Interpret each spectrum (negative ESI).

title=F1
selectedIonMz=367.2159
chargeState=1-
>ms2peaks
79.957 5 | 96.960 46 (HO4S-) |
122.975 4 (C2H3O4S-) | 367.215 100 (precursor)
$$$$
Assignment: Tentatively 2-(2-tridecoxyethoxy)ethyl hydrogen sulfate, CCCCCCCCCCCCCOCCOCCOS(=O)(=O)O or a related isomer (C17H36O6S, [M-H]-). Retention time: 0.8 min. Energy setting: 35.
Ranked candidates for C17H36O6S [M-H]-: 2-(2-tridecoxyethoxy)ethyl hydrogen sulfate, CCCCCCCCCCCCCOCCOCCOS(=O)(=O)O, p=57%; other, p=43%

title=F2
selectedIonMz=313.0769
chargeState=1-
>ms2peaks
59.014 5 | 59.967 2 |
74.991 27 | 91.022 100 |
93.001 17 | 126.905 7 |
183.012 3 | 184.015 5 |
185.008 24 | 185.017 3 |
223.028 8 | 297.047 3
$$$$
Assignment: Ranked ion formulas (unconfirmed): C15H13N4O2S- (58% of fragment height). Retention time: 0.9 min. Energy setting: 35.

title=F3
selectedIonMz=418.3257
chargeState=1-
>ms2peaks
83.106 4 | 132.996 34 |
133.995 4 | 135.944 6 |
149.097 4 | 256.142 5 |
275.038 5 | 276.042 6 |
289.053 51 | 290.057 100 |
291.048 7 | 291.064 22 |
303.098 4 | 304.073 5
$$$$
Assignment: Tentative composition C23H45O6-. The selected precursor is its M+1 isotope peak. Retention time: 0.9 min. Energy setting: 35.

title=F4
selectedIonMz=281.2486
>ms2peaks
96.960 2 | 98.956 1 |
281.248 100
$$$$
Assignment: Tentative composition C18H33O2-. This scan alone may not settle the call. Retention time: 0.9 min. Energy setting: 35.

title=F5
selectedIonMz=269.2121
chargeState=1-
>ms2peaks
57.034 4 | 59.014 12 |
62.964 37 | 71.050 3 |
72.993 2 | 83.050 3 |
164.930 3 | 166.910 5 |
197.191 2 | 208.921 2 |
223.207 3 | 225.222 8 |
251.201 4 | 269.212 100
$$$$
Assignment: Tentative composition C16H29O3-. Retention time: 1.0 min. Energy setting: 35.

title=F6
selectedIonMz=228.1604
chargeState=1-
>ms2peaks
59.013 32 (C2H3O2-) | 61.988 3 |
76.942 4 | 83.931 9 |
125.941 6 | 137.940 3 |
143.952 18 | 161.962 9 |
167.144 34 (C11H19O- (CH3NO2 lost)) | 185.962 5 |
203.973 25 | 210.149 6 (C12H20NO2- (H2O lost)) |
211.133 38 (C12H19O3- (NH3 lost)) | 228.160 100 (precursor)
$$$$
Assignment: C12H22NO3-; most likely C12H23NO3 as [M-H]-. No structure assigned. Retention time: 1.6 min. Energy setting: 35.

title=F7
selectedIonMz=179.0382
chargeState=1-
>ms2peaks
59.014 100 (C2H3O2-) | 61.988 4 |
111.937 9 | 135.045 3 |
137.940 7
$$$$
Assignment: Tentative composition C6H11O4S-. Retention time: 1.7 min. Energy setting: 35.

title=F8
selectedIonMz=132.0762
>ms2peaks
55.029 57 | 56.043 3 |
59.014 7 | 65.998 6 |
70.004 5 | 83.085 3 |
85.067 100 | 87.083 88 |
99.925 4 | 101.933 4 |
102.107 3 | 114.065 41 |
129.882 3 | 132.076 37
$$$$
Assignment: Losses from the precursor: H2O to 114.065. Small ions: 59.014 C2H3O2-. Retention time: 1.8 min. Energy setting: 35.

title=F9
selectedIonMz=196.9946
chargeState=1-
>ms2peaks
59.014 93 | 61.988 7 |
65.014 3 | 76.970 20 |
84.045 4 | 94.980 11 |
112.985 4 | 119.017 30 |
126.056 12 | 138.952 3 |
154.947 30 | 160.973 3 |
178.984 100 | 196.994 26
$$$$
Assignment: Ranked ion formulas (unconfirmed): C5H9O4S2- (65% of fragment height). The first would be C5H10O4S2 as [M-H]-. Assuming C5H9O4S2-: main product ions: 178.984 C5H7O3S2-, 154.947 C2H3O4S2-, 119.017 C4H7O2S-, 94.980 CH3O3S-, 76.970 CHO2S-, 59.014 C2H3O2-. Losses from the precursor: H2O to 178.984, C3H6 to 154.947. Retention time: 2.1 min. Energy setting: 35.

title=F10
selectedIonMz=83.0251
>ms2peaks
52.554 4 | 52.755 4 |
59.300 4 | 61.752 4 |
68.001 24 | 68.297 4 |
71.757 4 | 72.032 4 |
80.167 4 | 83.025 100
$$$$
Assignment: Composition C3H3N2O-; not identified further. This scan alone may not settle the call. Retention time: 2.3 min. Energy setting: 35.

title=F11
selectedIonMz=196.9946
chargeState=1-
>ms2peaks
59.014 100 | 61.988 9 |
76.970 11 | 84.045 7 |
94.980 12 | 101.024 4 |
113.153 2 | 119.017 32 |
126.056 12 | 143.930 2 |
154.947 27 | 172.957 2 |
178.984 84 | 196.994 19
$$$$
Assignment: Ranked ion formulas (unconfirmed): C5H9O4S2- (74% of fragment height). The first would be C5H10O4S2 as [M-H]-. Assuming C5H9O4S2-: fragment formulas: 178.984 C5H7O3S2-, 154.947 C2H3O4S2-, 119.017 C4H7O2S-, 94.980 CH3O3S-, 76.970 CHO2S-, 59.014 C2H3O2-. Losses from the precursor: H2O to 178.984, C3H6 to 154.947. Retention time: 2.8 min. Energy setting: 35.

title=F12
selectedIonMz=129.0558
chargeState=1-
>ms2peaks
57.034 91 (C3H5O- (C3H4O2 lost)) | 58.030 14 |
59.014 63 (C2H3O2- (C4H6O lost)) | 60.009 100 |
68.014 13 | 83.050 29 (C5H7O- (CH2O2 lost)) |
85.029 62 (C4H5O2- (C2H4O lost)) | 85.066 30 (C5H9O- (CO2 lost)) |
87.008 36 (C3H3O3- (C3H6 lost)) | 101.024 19 (C4H5O3- (C2H4 lost)) |
111.045 29 (C6H7O2- (H2O lost)) | 129.056 87 (precursor)
$$$$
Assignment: Composition C6H9O3-; not identified further. Retention time: 3.2 min. Energy setting: 35.

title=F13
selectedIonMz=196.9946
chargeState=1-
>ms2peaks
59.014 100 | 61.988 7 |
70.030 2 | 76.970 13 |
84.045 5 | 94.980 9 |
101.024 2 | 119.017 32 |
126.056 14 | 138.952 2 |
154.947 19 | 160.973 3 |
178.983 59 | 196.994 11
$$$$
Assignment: Ranked ion formulas (unconfirmed): C5H9O4S2- (69% of fragment height). The first would be C5H10O4S2 as [M-H]-. Assuming C5H9O4S2-: peaks explained: 178.983 C5H7O3S2-, 154.947 C2H3O4S2-, 119.017 C4H7O2S-, 94.980 CH3O3S-, 76.970 CHO2S-, 59.014 C2H3O2-. Losses from the precursor: H2O to 178.983, C3H6 to 154.947. Retention time: 3.6 min. Energy setting: 35.

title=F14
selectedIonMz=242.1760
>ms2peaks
59.013 51 (C2H3O2-) | 61.988 4 |
68.995 6 | 103.920 3 |
112.985 6 | 137.097 3 (C9H13O-) |
180.989 3 | 181.159 22 (C12H21O- (CH3NO2 lost)) |
198.113 6 (C10H16NO3- (C3H8 lost)) | 214.878 3 |
224.165 4 (C13H22NO2- (H2O lost)) | 225.149 42 (C13H21O3- (NH3 lost)) |
228.143 3 | 242.176 100 (precursor)
$$$$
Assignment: C13H24NO3-; most likely C13H25NO3 as [M-H]-. No structure assigned. Retention time: 4.4 min. Energy setting: 35.
Ranked candidates for C13H25NO3 [M-H]-: 13-amino-13-oxotridecanoic acid, NC(=O)CCCCCCCCCCCC(=O)O (in silico), p=7%; 2-amino-4-oxotridecanoic acid, CCCCCCCCCC(=O)CC(N)C(=O)O, p=4%; other, p=89%

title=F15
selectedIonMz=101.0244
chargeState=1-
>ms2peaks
57.034 59 (C3H5O- (CO2 lost)) | 59.014 100 (C2H3O2- (C2H2O lost)) |
60.017 82 | 65.957 7 |
67.017 8 | 68.101 8 |
73.041 10 | 74.003 10 |
101.024 45 (precursor)
$$$$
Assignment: Composition C4H5O3-; not identified further. This scan alone may not settle the call. Retention time: 4.6 min. Energy setting: 35.

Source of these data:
Organism or sample type: Homo sapiens
Acquired on: Thermo Orbitrap Fusion Lumos Tribrid
Method: HILIC negative mode
Material: pre-infusion CD19 CAR-T cells
Clinical group: leukemia
Run details: outcome: Short term responders; sample source: CAR-T cells
Data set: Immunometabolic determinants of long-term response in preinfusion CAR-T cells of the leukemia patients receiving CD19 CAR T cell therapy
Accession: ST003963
